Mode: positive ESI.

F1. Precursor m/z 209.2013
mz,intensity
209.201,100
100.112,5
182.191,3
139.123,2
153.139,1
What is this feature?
C13H25N2+; most likely C13H24N2 as [M+H]+. No structure assigned. RT 5229 s.
Annotated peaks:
  209.201 C13H25N2+ (precursor)
  182.191 C12H24N+
  153.139 C9H17N2+
  139.123 C8H15N2+
  100.112 C6H14N+

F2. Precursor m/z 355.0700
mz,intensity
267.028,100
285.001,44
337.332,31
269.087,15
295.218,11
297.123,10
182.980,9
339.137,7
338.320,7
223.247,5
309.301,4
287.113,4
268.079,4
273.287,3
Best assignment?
Likely siloxane background ion. A better scan would help confirm this. RT 5249 s.

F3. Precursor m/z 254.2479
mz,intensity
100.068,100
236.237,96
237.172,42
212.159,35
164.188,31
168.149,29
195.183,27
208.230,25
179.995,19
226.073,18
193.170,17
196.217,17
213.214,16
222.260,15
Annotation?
Ion formula probably C16H32NO+. Much of the strong signal is not assigned to this ion. RT 5271 s.

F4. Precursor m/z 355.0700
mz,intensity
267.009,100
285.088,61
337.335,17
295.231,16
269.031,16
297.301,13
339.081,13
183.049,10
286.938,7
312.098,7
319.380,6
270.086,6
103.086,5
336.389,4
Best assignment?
Likely siloxane background ion. A better scan would help confirm this. RT 5312 s.

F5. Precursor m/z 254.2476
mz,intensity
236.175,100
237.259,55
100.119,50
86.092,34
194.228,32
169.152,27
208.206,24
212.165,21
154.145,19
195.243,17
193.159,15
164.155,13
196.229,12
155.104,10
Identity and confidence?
Ion formula probably C16H32NO+. Much of the strong signal is not assigned to this ion. RT 5334 s.

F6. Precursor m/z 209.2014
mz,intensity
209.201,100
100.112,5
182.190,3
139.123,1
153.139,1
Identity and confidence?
C13H25N2+; most likely C13H24N2 as [M+H]+. No structure assigned. RT 5356 s.
Annotated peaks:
  209.201 C13H25N2+ (precursor)
  182.190 C12H24N+
  153.139 C9H17N2+
  139.123 C8H15N2+
  100.112 C6H14N+

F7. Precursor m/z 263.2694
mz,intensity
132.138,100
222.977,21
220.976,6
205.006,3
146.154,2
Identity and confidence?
Ion formula probably C14H35N2O2+. RT 5366 s.
Annotated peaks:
  132.138 C7H18NO+

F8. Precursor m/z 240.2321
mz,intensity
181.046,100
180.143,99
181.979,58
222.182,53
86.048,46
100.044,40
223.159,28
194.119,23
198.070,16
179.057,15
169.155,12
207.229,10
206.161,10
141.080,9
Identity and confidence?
Ion formula probably C15H30NO+. Much of the strong signal is not assigned to this ion. RT 5373 s.

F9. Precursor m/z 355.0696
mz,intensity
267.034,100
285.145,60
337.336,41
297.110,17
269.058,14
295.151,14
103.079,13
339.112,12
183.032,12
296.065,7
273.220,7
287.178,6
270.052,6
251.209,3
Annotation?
Likely siloxane background ion. A better scan would help confirm this. RT 5375 s.

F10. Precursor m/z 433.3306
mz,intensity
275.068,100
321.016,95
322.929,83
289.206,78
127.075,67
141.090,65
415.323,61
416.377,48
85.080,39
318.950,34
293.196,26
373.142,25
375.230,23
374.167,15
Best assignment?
Ion formula probably C27H45O4+. Much of the strong signal is not assigned to this ion. RT 5403 s.

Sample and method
Source: Homo sapiens
Acquired on: LTQ Orbitrap Velos
Study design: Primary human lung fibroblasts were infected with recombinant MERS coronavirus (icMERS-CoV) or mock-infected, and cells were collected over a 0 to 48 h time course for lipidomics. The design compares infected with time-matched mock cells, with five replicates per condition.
Sample: method: lipidomics LC-MS/MS, positive mode, HSS T3, LTQ Orbitrap Velos; material: primary lung fibroblasts; treatment: mock infection (no virus); time: 48 h
Dataset: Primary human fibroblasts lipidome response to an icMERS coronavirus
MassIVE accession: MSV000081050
